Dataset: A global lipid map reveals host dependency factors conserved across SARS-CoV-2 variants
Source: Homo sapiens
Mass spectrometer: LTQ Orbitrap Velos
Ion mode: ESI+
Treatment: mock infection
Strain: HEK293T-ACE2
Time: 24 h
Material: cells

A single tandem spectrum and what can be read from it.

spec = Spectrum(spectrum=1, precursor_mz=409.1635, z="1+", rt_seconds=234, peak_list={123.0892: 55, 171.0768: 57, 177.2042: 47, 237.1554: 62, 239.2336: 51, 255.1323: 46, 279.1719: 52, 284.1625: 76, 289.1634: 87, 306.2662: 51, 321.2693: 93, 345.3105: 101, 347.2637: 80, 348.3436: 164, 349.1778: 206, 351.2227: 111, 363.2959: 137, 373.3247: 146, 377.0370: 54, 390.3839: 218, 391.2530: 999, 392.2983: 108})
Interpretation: Ion formula probably C22H26NaO6+. Some main peaks are unassigned, so the spectrum may be mixed.
